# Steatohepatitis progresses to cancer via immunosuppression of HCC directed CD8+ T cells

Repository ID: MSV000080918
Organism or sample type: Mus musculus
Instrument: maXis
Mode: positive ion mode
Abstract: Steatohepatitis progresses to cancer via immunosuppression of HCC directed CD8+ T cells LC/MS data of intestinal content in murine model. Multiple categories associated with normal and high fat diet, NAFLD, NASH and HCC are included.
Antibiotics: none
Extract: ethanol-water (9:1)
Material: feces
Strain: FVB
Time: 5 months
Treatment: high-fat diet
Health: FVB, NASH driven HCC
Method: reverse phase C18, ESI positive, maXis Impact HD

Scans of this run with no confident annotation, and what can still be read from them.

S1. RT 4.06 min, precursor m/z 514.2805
strong (> 30 %) | 514.283 [C26H44NO7S+ precursor],498.291,496.272 [C26H42NO6S+ (H2O lost)],481.280,480.271,478.260 [C26H40NO5S+ (2 H2O lost)],462.261,126.021 [C2H8NO3S+]
medium (5–30 %) | 497.270,479.266,463.272,371.258,283.204 [C20H27O+],253.191,213.166 [C13H25S+],159.117 [C12H15+],149.137,131.083 [C10H11+]
Annotation?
C26H44NO7S+; most likely C26H43NO7S as [M+H]+. No structure assigned. A better scan would help confirm this.
Possible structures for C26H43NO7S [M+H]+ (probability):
- 0.28 7-oxo-taurodeoxycholate, CC(CCC(=O)NCCS(=O)(=O)O)C1CCC2C3C(=O)CC4CC(O)CCC4(C)C3CC(O)C12C
- 0.03 CC(CCC(=O)NCCS(=O)(=O)O)C1CCC23C4C(CC(O)C12C)C1(C)CCC(O)CC1CC43O
- 0.69 something else

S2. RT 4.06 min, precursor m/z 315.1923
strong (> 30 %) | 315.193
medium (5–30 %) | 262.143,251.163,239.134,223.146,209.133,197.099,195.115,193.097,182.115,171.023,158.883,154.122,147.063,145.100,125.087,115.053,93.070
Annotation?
Ion formula probably C20H27O3+. A better scan would help confirm this.

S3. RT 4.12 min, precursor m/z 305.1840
strong (> 30 %) | 180.102 [C10H14NO2+]
medium (5–30 %) | 294.117,290.217,274.105,267.140,247.100,233.090 [C12H13N2O3+ (C5H12 lost)],221.026,215.076,182.110,181.103,153.174,147.118,146.087,145.076 [C9H9N2+],120.081 [C8H10N+],95.083,81.074
Annotation?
C17H25N2O3+; most likely C17H24N2O3 as [M+H]+. No structure assigned. A better scan would help confirm this.

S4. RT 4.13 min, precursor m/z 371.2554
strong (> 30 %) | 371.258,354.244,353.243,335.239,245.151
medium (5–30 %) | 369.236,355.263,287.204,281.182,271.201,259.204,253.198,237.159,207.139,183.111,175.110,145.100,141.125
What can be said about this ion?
Composition C24H35O3+; not identified further. A better scan would help confirm this.

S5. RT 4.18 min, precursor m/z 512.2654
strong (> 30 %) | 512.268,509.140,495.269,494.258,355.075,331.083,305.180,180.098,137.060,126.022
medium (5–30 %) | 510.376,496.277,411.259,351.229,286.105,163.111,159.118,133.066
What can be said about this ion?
Candidate ion formulas, none certain: C26H44NO5P2+ 0.54. Assuming C26H44NO5P2+: assigned ions: 494.258 C26H42NO4P2+, 331.083 C14H21O5P2+, 163.111 C11H15O+, 137.060 C8H9O2+, 133.066 C9H9O+.

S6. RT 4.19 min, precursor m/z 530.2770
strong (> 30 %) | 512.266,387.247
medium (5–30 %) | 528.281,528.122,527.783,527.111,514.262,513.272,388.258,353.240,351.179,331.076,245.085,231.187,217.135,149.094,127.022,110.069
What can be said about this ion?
Candidate ion formulas, none certain: C29H38F2N3O4+ 0.10. Precursor loses H2O to 512.266.

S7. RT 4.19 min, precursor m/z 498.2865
strong (> 30 %) | 496.280,495.135,480.274 [C26H42NO5S+ (H2O lost)],464.280,462.266 [C26H40NO4S+ (2 H2O lost)],335.234 [C24H31O+],317.065,228.181,208.061,171.118 [C10H19S+],133.102 [C10H13+],123.046 [C4H11O2S+]
medium (5–30 %) | 496.162,461.301,369.202 [C23H29O4+],213.154,185.136 [C11H21S+],149.060 [C9H9O2+]
Annotation?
Composition C26H44NO6S+; not identified further. A better scan would help confirm this.

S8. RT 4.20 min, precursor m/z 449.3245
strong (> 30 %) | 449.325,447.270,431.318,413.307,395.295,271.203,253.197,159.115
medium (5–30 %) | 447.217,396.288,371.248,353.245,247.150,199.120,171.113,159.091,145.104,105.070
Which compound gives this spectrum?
Ion formula probably C27H45O5+. Some main peaks are unassigned, so the spectrum may be mixed.

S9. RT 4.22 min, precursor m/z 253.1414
strong (> 30 %) | 253.140 [C14H21O4+ precursor],235.132 [C14H19O3+ (H2O lost)],137.059 [C8H9O2+]
medium (5–30 %) | 250.133,241.127,238.054,138.064
weak (≤ 5 %) | 242.125,236.131,214.105,202.109,192.069,189.126 [C13H17O+ (CH2O2 + H2O lost)],163.038,161.057,151.066,99.080,91.052
What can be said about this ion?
Ion formula probably C14H21O4+. A better scan would help confirm this.

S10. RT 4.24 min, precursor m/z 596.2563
strong (> 30 %) | 593.335,498.287 [C26H44NO6S+ (H2O4S lost)],480.280,462.266
medium (5–30 %) | 594.329,593.275,499.294,495.300,481.276,464.263,463.268,344.169,343.163,337.253,319.239 [C24H31+],285.155 [C11H25O8+],227.138,199.145 [C15H19+]
Annotation?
[M+H]+ of C26H45NO10S2; a weak lead is 3-Sulfocholyltaurine, CC(CCC(=O)NCCS(=O)(=O)O)C1CCC2C3C(O)CC4CC(OS(=O)(=O)O)CCC4(C)C3CC(O)C12C or something close to it.
Possible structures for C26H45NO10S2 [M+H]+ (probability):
- 0.32 3-Sulfocholyltaurine, CC(CCC(=O)NCCS(=O)(=O)O)C1CCC2C3C(O)CC4CC(OS(=O)(=O)O)CCC4(C)C3CC(O)C12C
- 0.07 CC(CCC(=O)NCCS(=O)(=O)O)C1CCC2C3C(OS(=O)(=O)O)CC4CC(O)CCC4(C)C3CC(O)C12C
- 0.03 CC(CCC(=O)NCCS(=O)(=O)O)C1CCC2C3C(OS(=O)(=O)O)C(O)C4CC(O)CCC4(C)C3CCC12C
- 0.58 something else

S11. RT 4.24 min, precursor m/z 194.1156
strong (> 30 %) | 194.116 [C11H16NO2+ precursor]
medium (5–30 %) | 135.116 [C10H15+ (CHNO2 lost)],135.041,121.063 [C8H9O+ (C3H7NO lost)],108.081 [C7H10N+ (C4H6O2 lost)],95.048 [C6H7O+ (C5H9NO lost)],84.092
Identity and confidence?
C11H16NO2+; most likely C11H15NO2 as [M+H]+. No structure assigned. A better scan would help confirm this.
Possible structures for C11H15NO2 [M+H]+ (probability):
- 0.08 1,3-Benzodioxolylbutanamine, CCC(N)Cc1ccc2c(c1)OCO2
- 0.04 CNC(C)Cc1cccc(C(=O)O)c1 (in silico)
- 0.88 something else

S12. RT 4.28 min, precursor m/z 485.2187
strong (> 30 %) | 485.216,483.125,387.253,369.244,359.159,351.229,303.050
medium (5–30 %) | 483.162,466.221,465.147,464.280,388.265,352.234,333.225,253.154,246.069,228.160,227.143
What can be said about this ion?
Ion formula probably C24H37O8S+. A better scan would help confirm this.

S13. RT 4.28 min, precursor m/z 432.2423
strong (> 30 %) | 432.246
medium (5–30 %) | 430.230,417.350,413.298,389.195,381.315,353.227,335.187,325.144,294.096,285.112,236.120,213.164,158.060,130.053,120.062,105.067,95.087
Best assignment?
Ion formula probably C21H35N3NaO5+. A better scan would help confirm this.

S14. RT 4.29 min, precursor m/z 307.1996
strong (> 30 %) | 307.199 [C17H27N2O3+ precursor],182.116 [C10H16NO2+]
medium (5–30 %) | 305.134,289.186,277.147,273.149,270.143,253.054,248.184,247.179 [C15H23N2O+ (C2H4O2 lost)],184.127,183.122,180.096,160.116,157.839,134.058 [C8H8NO+],123.079 [C8H11O+],122.096 [C8H12N+]
Identity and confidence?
C17H27N2O3+; most likely C17H26N2O3 as [M+H]+. No structure assigned. A better scan would help confirm this.

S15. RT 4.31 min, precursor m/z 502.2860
strong (> 30 %) | 502.286 [C26H40N5O3S+ precursor],144.081 [C10H10N+]
medium (5–30 %) | 500.267,500.202,481.272,464.274,463.260,371.244,342.180,338.250,317.061,274.191,229.100,211.142 [C11H19N2O2+],161.106 [C10H13N2+],107.053 [C4H11OS+],104.049 [C7H6N+],86.098 [C5H12N+]
What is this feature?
Ion formula probably C26H40N5O3S+. A better scan would help confirm this.

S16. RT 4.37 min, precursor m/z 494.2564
strong (> 30 %) | 494.250 [C26H40NO6S+ precursor],480.281,477.249,476.244 [C26H38NO5S+ (H2O lost)],351.226 [C24H31O2+],209.128,173.133 [C13H17+],126.020 [C2H8NO3S+]
medium (5–30 %) | 455.278,367.176,337.246,334.223 [C16H32NO6+],302.033,274.045,227.133,195.116 [C15H15+],171.118 [C10H19S+],170.104
Which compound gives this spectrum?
Ion formula probably C26H40NO6S+. A better scan would help confirm this.

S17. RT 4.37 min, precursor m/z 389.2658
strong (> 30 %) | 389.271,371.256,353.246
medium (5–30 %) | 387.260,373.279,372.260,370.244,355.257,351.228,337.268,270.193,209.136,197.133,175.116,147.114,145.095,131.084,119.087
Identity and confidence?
Ion formula probably C24H37O4+.

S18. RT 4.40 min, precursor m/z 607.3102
strong (> 30 %) | 303.168 [C17H23N2O3+],180.100 [C10H14NO2+]
medium (5–30 %) | 607.311 [C33H43N4O7+ precursor],605.312,506.251 [C30H36NO6+],483.228 [C30H31N2O4+],482.231 [C31H32NO4+],347.164 [C23H23O3+],305.179 [C12H25N4O5+],304.172,181.105,124.075 [C7H10NO+]
weak (≤ 5 %) | 605.190,429.164,209.095 [C15H13O+],179.095,150.000,120.081
Best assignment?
C33H43N4O7+; most likely C33H42N4O7 as [M+H]+. No structure assigned. Likely class: Tetrapyrroles and derivatives.

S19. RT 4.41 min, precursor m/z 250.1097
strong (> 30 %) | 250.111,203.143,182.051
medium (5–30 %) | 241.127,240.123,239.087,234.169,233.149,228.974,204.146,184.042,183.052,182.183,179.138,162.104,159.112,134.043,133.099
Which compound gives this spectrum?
Ion formula probably C11H16N5S+. A better scan would help confirm this. Some main peaks are unassigned, so the spectrum may be mixed.

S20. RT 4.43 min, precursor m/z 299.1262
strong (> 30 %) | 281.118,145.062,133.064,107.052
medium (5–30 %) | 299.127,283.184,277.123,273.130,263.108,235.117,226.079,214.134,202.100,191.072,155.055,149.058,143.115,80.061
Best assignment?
Tentatively Enterolactone, O=C1OCC(Cc2cccc(O)c2)C1Cc1cccc(O)c1 (C18H18O4, [M+H]+).

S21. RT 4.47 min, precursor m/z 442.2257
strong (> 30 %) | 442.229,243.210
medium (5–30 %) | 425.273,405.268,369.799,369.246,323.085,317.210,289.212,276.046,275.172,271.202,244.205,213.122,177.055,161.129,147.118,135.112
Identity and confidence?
No annotation.

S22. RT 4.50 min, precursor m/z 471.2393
strong (> 30 %) | 453.229 [C24H37O6S+ (H2O lost)],373.271 [C24H37O3+ (H2O4S lost)],355.263 [C21H39O2S+]
medium (5–30 %) | 471.244 [C24H39O7S+ precursor],454.226,374.274,356.266,338.257,337.248,319.237,259.166 [C17H23O2+],227.180,187.145,185.131 [C14H17+],159.115 [C12H15+],147.117 [C11H15+],145.100 [C11H13+],135.115 [C10H15+]
Annotation?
Ion formula probably C24H39O7S+.

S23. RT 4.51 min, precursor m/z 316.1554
strong (> 30 %) | 316.154 [C18H22NO4+ precursor],256.134 [C16H18NO2+ (C2H4O2 lost)],229.134,211.113 [C15H15O+],127.112 [C8H15O+]
medium (5–30 %) | 299.133,286.093,223.115,195.136 [C12H19O2+],192.096,188.098,140.021,129.053 [C6H9O3+],123.084,119.086 [C9H11+],113.057,111.118 [C8H15+],79.053 [C6H7+]
Which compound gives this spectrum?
Ion formula probably C18H22NO4+.

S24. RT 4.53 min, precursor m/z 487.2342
strong (> 30 %) | 371.256 [C21H39O3S+]
medium (5–30 %) | 484.229,389.264 [C24H37O4+ (H2O4S lost)],373.274,372.261,356.265,355.264 [C21H39O2S+],354.257,353.246 [C21H37O2S+],337.254,194.078,180.100,166.085
weak (≤ 5 %) | 485.287,335.234,283.208 [C17H31OS+],259.173 [C14H27O2S+],202.169
Annotation?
Ion formula probably C24H39O8S+. A better scan would help confirm this.
Possible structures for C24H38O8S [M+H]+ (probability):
- 0.16 CC(CCC(=O)O)C1CCC2C3C(OS(=O)(=O)O)CC4CC(=O)CCC4(C)C3CC(O)C12C
- 0.84 something else

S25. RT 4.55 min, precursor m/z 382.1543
strong (> 30 %) | 382.153 [C16H24N5O4S+ precursor],250.110 [C11H16N5S+],182.048
medium (5–30 %) | 364.120,351.682,334.087,333.073,315.140,283.176 [C13H23N4O3+ (C3HNOS lost)],251.110,230.775,229.162,208.075,202.108,167.024,162.025,161.132 [C12H17+],134.046 [C5H4N5+]
Annotation?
C16H24N5O4S+; most likely C16H23N5O4S as [M+H]+. No structure assigned. Likely class: Purine nucleosides.
Possible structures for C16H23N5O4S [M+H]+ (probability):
- 0.48 CSc1nc(NCC=C(C)C)c2ncn(C3OC(CO)C(O)C3O)c2n1
- 0.04 C=C(C)CCNc1nc(SC)nc2c1ncn2C1OC(CO)C(O)C1O
- 0.48 something else
